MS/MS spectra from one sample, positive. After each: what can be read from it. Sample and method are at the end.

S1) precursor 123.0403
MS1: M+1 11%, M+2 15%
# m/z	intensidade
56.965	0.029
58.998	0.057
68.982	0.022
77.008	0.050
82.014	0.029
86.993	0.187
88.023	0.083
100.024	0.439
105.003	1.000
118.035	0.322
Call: Reads as magnesium adduct ion (MgC4H7N2O+). Estimated probability 0.85. RT 82 s. CE 25.

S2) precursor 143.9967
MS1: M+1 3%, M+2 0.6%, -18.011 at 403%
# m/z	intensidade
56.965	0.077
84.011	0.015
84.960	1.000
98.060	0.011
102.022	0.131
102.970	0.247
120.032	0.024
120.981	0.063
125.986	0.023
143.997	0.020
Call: Likely inorganic or metal-containing ion. Estimated probability 0.80. RT 83 s. CE 25.

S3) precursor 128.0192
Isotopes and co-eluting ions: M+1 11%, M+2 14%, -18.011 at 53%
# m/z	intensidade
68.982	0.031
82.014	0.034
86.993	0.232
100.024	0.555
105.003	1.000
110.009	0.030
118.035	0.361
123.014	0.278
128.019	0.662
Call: Reads as magnesium adduct ion (MgC3H6NO3+). Estimated probability 0.73. RT 83 s. CE 25.

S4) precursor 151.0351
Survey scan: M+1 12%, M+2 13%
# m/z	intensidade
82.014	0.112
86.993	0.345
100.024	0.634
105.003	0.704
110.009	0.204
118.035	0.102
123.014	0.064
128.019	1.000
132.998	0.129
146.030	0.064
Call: Reads as magnesium adduct ion (MgC5H7N2O2+). Estimated probability 0.79. RT 83 s. CE 25.

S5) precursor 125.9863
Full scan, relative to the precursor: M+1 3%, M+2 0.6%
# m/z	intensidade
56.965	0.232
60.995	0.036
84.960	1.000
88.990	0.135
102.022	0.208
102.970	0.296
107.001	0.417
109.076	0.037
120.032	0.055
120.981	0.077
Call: Reads as calcium adduct ion (CaC3H4NO2+). Estimated probability 0.89. RT 84 s. CE 25.

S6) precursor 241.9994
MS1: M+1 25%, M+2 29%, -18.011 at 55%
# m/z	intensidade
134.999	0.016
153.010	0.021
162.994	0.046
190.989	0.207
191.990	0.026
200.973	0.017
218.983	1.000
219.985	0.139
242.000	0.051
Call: Likely inorganic or metal-containing ion. Estimated probability 0.80. RT 84 s. CE 25.

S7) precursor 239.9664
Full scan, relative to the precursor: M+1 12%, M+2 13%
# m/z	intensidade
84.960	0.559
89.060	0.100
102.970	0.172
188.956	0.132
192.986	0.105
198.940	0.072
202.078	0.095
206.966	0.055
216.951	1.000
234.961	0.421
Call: Likely inorganic or metal-containing ion. Estimated probability 0.80. RT 84 s. CE 25.

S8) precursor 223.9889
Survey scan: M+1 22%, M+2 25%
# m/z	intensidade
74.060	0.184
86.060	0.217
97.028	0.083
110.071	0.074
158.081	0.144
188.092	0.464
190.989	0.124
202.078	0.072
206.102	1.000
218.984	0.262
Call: No formula scored well. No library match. RT 85 s. CE 25.

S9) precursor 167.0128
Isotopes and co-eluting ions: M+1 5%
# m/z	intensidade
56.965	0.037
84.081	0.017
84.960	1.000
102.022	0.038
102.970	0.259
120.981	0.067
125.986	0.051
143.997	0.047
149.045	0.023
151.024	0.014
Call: Likely inorganic or metal-containing ion. Estimated probability 0.80. RT 85 s. CE 25.

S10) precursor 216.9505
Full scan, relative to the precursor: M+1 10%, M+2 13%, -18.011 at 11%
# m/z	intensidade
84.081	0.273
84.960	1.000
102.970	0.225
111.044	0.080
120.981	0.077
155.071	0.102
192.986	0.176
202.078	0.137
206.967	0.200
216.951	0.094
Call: No formula scored well. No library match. RT 85 s. CE 25.

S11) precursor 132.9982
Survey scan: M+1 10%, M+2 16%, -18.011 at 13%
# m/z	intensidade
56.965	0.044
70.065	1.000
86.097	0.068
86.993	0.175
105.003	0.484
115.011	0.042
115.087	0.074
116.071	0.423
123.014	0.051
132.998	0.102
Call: Precursor loses CO to 105.003, CH2O2 to 86.993. No formula scored well. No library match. RT 86 s. CE 25.

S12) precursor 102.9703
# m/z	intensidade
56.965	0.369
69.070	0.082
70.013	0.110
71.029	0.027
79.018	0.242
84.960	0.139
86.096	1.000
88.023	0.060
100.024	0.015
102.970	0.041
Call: Likely inorganic or metal-containing ion. Estimated probability 0.80. RT 86 s. CE 25.

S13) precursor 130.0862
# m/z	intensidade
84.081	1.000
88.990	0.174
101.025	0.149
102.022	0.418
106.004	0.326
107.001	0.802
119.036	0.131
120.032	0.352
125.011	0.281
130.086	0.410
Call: Ion C6H12NO2+, likely [M+H]+ of C6H11NO2; structure open. Some main peaks are unassigned, so the spectrum may be mixed. The spectrum may be mixed. RT 86 s. CE 25.

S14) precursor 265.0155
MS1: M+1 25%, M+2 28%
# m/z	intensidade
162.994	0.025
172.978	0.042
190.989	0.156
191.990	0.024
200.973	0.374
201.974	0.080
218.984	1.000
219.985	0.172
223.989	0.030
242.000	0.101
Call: Likely inorganic or metal-containing ion. Estimated probability 0.80. RT 86 s. CE 25.

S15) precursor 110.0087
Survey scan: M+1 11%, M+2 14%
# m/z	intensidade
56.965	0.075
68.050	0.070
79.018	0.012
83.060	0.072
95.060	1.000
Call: Reads as magnesium adduct ion (MgC3H4NO2+). This scan alone may not settle the call. Estimated probability 0.81. RT 86 s. CE 25.

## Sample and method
Source: Homo sapiens
Instrument: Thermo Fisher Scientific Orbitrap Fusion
Extract: methanol
Clinical group: maternal vitamin D deficient (25-D <20 ng/mL)
Material: infant stool
Sample: chromatography: Reversed phase; Phenomenex Luna C18 (100 mm x 1 mm, 3-micron, 100 angstrom Pore); vitamin d status: Low; sample source: Infant Stool MS Ionization
Study: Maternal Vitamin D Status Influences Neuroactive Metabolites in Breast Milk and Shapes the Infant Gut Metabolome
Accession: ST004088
